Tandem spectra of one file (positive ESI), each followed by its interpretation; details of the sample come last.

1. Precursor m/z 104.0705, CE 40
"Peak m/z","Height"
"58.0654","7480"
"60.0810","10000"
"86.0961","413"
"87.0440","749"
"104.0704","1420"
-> C4H10NO2+; most likely C4H9NO2 as [M+H]+. No structure assigned. The spectrum may be mixed. Eluted at 25.6 min.
Chance of each structure: 2-aminobutyric acid, CCC(N)C(=O)O as [M+H]+ 14% | gamma-Aminobutyric acid, NCCCC(=O)O as [M+H]+ 3% | carboxy(trimethyl)azanium, C[N+](C)(C)C(=O)O as [M]+ 3% | something else 80%
Assigned peaks: 58.0654: C3H8N+ (CH2O2 lost) | 60.0810: C3H10N+ (CO2 lost) | 87.0440: C4H7O2+ (NH3 lost) | 104.0704: C4H10NO2+ (precursor)

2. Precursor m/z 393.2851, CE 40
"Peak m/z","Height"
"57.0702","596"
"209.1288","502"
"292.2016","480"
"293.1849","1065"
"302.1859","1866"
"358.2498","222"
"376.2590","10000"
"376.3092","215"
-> Tentatively CC(C)(C)C(=O)Nc1cc(NC(=O)C(C)(C)C)cc(NC(=O)C(C)(C)C)c1 (C21H33N3O3, [M+NH4]+). Eluted at 25.5 min.
Chance of each structure for C21H33N3O3 [M+NH4]+: CC(C)(C)C(=O)Nc1cc(NC(=O)C(C)(C)C)cc(NC(=O)C(C)(C)C)c1 65% | N-[3,5-bis(2-methylbutanoylamino)phenyl]-2-methylbutanamide, CCC(C)C(=O)Nc1cc(NC(=O)C(C)CC)cc(NC(=O)C(C)CC)c1 5% | something else 30%
Assigned peaks: 57.0702: C4H9+ | 209.1288: C11H17N2O2+ | 292.2016: C16H26N3O2+ | 293.1849: C16H25N2O3+ | 376.2590: C21H34N3O3+ (NH3 lost)

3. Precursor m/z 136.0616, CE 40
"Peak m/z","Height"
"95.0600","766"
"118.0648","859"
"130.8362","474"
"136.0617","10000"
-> Best ion formula, uncertain: C5H6N5+. The spectrum may be mixed. Eluted at 25.6 min.

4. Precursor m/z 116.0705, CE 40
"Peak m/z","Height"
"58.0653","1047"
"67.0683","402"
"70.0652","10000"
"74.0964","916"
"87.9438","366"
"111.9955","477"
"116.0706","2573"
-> Tentatively Proline, O=C(O)C1CCCN1 (C5H9NO2, [M+H]+). Eluted at 25.5 min.
Chance of each structure for C5H9NO2 [M+H]+: Proline, O=C(O)C1CCCN1 69% | 2-(prop-1-enylamino)acetic acid, CC=CNCC(=O)O 3% | something else 28%
Assigned peaks: 58.0653: C3H8N+ (C2H2O2 lost) | 70.0652: C4H8N+ (CH2O2 lost) | 116.0706: C5H10NO2+ (precursor)

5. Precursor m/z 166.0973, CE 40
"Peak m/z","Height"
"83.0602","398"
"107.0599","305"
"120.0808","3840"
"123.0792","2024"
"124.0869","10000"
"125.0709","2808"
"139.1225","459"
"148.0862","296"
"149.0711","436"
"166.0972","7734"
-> C8H12N3O+; most likely C8H11N3O as [M+H]+. No structure assigned. The spectrum may be mixed. Eluted at 25.5 min.
Assigned peaks: 123.0792: C6H9N3+• | 124.0869: C6H10N3+ (C2H2O lost) | 125.0709: C6H9N2O+ (C2H3N lost) | 149.0711: C8H9N2O+ (NH3 lost) | 166.0972: C8H12N3O+ (precursor)

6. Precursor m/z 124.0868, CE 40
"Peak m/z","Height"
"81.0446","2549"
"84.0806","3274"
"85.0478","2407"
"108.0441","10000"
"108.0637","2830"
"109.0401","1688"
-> Best ion formula, uncertain: C6H10N3+. Some main peaks are unassigned, so the spectrum may be mixed. Eluted at 25.5 min.

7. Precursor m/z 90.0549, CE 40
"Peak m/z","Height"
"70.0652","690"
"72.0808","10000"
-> Ion formula C3H8NO2+; adduct and structure open. Some main peaks are unassigned, so the spectrum may be mixed. The spectrum may be mixed. Eluted at 25.3 min.

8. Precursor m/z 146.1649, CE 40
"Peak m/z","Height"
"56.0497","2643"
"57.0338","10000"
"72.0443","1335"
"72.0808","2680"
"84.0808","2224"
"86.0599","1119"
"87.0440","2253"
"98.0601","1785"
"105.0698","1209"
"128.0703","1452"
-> Ion formula C7H20N3+; adduct and structure open. The spectrum may be mixed. Eluted at 25.5 min.

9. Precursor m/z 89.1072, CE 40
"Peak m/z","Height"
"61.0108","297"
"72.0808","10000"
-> C4H13N2+; most likely C4H12N2 as [M+H]+. No structure assigned. Likely class: Organonitrogen compounds. The spectrum may be mixed. Eluted at 25.3 min.
Chance of each structure for C4H12N2 [M+H]+: Putrescine, NCCCCN 18% | 1,1-Dimethylethylenediamine, CN(C)CCN 9% | something else 73%
Assigned peaks: 72.0808: C4H10N+ (NH3 lost)

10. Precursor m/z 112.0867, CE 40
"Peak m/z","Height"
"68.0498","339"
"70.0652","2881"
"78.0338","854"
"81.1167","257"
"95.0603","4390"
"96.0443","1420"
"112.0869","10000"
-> C5H10N3+; most likely C5H9N3 as [M+H]+. No structure assigned. Eluted at 25.4 min.
Chance of each structure for C5H9N3 [M+H]+: 2,5-dihydropyrrole-1-carboximidamide, N=C(N)N1CC=CC1 9% | 5-imino-3,4-dihydro-2H-pyridin-6-amine, N=C1CCCN=C1N 6% | something else 85%
Assigned peaks: 68.0498: C4H6N+ (CH4N2 lost) | 70.0652: C4H8N+ (CH2N2 lost) | 95.0603: C5H7N2+ (NH3 lost) | 112.0869: C5H10N3+ (precursor)

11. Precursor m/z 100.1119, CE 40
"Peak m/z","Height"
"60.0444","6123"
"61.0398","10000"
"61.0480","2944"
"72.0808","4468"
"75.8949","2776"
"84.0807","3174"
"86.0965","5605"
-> Best ion formula, uncertain: C6H14N+. Some main peaks are unassigned, so the spectrum may be mixed. Eluted at 25.5 min.

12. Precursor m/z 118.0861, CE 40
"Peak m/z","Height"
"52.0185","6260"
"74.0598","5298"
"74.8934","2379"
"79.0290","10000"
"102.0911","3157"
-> Ion formula C5H12NO2+; adduct and structure open. Eluted at 25.4 min.

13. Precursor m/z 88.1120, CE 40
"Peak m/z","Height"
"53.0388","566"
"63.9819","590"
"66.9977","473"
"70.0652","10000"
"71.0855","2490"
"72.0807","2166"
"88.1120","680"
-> Ion formula C5H14N+; adduct and structure open. This scan alone may not settle the call. The spectrum may be mixed. Eluted at 25.3 min.

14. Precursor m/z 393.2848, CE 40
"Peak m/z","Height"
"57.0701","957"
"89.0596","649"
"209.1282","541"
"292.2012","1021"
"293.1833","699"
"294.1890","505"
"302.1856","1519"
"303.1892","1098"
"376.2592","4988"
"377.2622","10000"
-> Best ion formula, uncertain: C21H37N4O3+. Some main peaks are unassigned, so the spectrum may be mixed. Eluted at 25.3 min.

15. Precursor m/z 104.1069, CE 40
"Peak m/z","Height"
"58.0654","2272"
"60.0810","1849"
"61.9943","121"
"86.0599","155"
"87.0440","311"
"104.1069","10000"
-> [M]+ of C5H14NO; a weak lead is Choline, C[N+](C)(C)CCO or something close to it. Eluted at 25.5 min.
Chance of each structure for C5H14NO [M]+: Choline, C[N+](C)(C)CCO 45% | something else 55%
Assigned peaks: 58.0654: C3H8N+ (C2H6O lost) | 60.0810: C3H10N+ (C2H4O lost) | 104.1069: C5H14NO+ (precursor)

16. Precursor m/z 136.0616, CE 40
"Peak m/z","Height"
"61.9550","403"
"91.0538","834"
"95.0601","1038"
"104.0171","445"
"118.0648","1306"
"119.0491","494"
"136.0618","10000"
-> Best ion formula, uncertain: C5H6N5+. The spectrum may be mixed. Eluted at 25.4 min.

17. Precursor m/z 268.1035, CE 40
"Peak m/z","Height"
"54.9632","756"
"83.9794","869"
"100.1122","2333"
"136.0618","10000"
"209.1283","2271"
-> Best ion formula, uncertain: C10H14N5O4+. Eluted at 25.5 min.
Chance of each structure for C10H13N5O4 [M+H]+: 2-(hydroxymethyl)-5-(2-imino-1H-purin-9-yl)oxolane-3,4-diol, N=c1nc2c(c[nH]1)ncn2C1OC(CO)C(O)C1O 12% | Adenosine, Nc1ncnc2c1ncn2C1OC(CO)C(O)C1O 5% | something else 83%
Assigned peaks: 136.0618: C5H6N5+

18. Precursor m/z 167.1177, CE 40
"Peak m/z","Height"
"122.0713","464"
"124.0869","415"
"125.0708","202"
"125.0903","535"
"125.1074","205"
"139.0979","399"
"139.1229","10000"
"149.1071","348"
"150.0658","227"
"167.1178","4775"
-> Best ion formula, uncertain: C9H15N2O+. The call may need more than this one scan. Eluted at 25.5 min.
Assigned peaks: 139.1229: C8H15N2+ (CO lost) | 167.1178: C9H15N2O+ (precursor)

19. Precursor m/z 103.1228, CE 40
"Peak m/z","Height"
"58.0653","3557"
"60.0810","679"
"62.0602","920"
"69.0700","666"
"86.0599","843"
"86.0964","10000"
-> Likely Cadaverine, NCCCCCN (C5H14N2, [M+H]+). Eluted at 25.3 min.
Chance of each structure for C5H14N2 [M+H]+: Cadaverine, NCCCCCN 74% | something else 26%
Assigned peaks: 58.0653: C3H8N+ (C2H7N lost) | 60.0810: C3H10N+ (C2H5N lost) | 86.0964: C5H12N+ (NH3 lost)

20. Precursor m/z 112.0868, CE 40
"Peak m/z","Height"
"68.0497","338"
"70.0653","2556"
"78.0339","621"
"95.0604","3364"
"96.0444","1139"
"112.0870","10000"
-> C5H10N3+; most likely C5H9N3 as [M+H]+. No structure assigned. Eluted at 25.6 min.
Chance of each structure for C5H9N3 [M+H]+: 2,5-dihydropyrrole-1-carboximidamide, N=C(N)N1CC=CC1 9% | 5-imino-3,4-dihydro-2H-pyridin-6-amine, N=C1CCCN=C1N 6% | something else 85%
Assigned peaks: 68.0497: C4H6N+ (CH4N2 lost) | 70.0653: C4H8N+ (CH2N2 lost) | 95.0604: C5H7N2+ (NH3 lost) | 112.0870: C5H10N3+ (precursor)

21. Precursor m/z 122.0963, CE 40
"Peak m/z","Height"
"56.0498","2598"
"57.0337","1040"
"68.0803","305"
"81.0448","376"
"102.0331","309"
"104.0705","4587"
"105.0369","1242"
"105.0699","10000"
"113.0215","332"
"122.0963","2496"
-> C8H12N+; most likely C8H11N as [M+H]+. No structure assigned. Likely class: Benzene and substituted derivatives. The spectrum may be mixed. Eluted at 25.3 min.
Chance of each structure for C8H11N [M+H]+: Phenethylamine, NCCc1ccccc1 27% | 2,6-Xylidine, Cc1cccc(C)c1N 4% | something else 69%
Assigned peaks: 56.0498: C3H6N+ (C5H6 lost) | 105.0699: C8H9+ (NH3 lost) | 122.0963: C8H12N+ (precursor)

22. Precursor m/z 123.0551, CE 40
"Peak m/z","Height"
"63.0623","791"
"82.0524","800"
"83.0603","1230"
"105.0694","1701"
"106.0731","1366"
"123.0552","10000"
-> Best ion formula, uncertain: C6H7N2O+. The spectrum may be mixed. Eluted at 25.4 min.

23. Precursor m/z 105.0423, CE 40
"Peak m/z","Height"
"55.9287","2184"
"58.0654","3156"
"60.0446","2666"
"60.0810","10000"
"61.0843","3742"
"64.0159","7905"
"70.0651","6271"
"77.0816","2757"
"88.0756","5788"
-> Best ion formula, uncertain: C4H6N2Na+. This ion alone may not settle the call. Eluted at 25.4 min.

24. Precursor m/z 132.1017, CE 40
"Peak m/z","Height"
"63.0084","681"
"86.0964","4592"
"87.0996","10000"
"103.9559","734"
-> C6H14NO2+; most likely C6H13NO2 as [M+H]+. No structure assigned. Some main peaks are unassigned, so the spectrum may be mixed. Eluted at 25.3 min.

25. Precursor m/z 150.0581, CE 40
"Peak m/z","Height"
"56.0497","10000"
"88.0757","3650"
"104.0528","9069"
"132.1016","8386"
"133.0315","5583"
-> Tentatively Methionine, CSCCC(N)C(=O)O (C5H11NO2S, [M+H]+). Eluted at 25.4 min.
Chance of each structure for C5H11NO2S [M+H]+: Methionine, CSCCC(N)C(=O)O 52% | something else 48%
Assigned peaks: 56.0497: C3H6N+ (C2H6O2S lost) | 88.0757: C4H10NO+ (CH2OS lost) | 104.0528: C4H10NS+ (CH2O2 lost) | 133.0315: C5H9O2S+ (NH3 lost)

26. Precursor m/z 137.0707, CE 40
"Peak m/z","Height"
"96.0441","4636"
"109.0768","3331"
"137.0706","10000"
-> Ion formula C7H9N2O+; adduct and structure open. This scan alone may not settle the call. The spectrum may be mixed. Eluted at 25.4 min.
Assigned peaks: 96.0441: C5H6NO+ (C2H3N lost) | 109.0768: C6H9N2+ (CO lost) | 137.0706: C7H9N2O+ (precursor)

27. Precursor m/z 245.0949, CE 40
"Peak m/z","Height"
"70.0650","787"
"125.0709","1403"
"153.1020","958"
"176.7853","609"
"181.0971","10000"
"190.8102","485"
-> [M+H]+ of C10H16N2O3S; a weak lead is Cyclo(L-Pro-OMet), C[S+]([O-])CCC1NC(=O)C2CCCN2C1=O or something close to it. Eluted at 25.4 min.
Chance of each structure for C10H16N2O3S [M+H]+: Cyclo(L-Pro-OMet), C[S+]([O-])CCC1NC(=O)C2CCCN2C1=O 61% | something else 39%
Assigned peaks: 70.0650: C4H8N+ | 125.0709: C6H9N2O+ | 153.1020: C8H13N2O+ (C2H4O2S lost) | 181.0971: C9H13N2O2+ (CH4OS lost)

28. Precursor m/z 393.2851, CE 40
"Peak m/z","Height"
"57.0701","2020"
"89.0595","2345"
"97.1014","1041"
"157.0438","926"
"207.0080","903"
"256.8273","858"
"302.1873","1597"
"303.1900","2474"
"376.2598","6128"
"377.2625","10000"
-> Best ion formula, uncertain: C21H37N4O3+. Eluted at 25.6 min.
Chance of each structure for C21H33N3O3 [M+NH4]+: CC(C)(C)C(=O)Nc1cc(NC(=O)C(C)(C)C)cc(NC(=O)C(C)(C)C)c1 53% | something else 47%
Assigned peaks: 57.0701: C4H9+ | 97.1014: C7H13+ | 302.1873: C19H26O3+• | 376.2598: C21H34N3O3+ (NH3 lost)

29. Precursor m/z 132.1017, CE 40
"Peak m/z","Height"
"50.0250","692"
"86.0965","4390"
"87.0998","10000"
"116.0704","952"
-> C6H14NO2+; most likely C6H13NO2 as [M+H]+. No structure assigned. Some main peaks are unassigned, so the spectrum may be mixed. Eluted at 25.5 min.

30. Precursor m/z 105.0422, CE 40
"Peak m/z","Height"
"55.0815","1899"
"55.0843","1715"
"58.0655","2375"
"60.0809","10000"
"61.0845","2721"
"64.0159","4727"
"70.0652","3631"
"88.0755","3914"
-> Ion formula C4H6N2Na+; adduct and structure open. This ion alone may not settle the call. Eluted at 25.6 min.

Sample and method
Organism: Mus musculus
Acquired on: Thermo Q Exactive Orbitrap
Material: T cells
Extract: 80% methanol
This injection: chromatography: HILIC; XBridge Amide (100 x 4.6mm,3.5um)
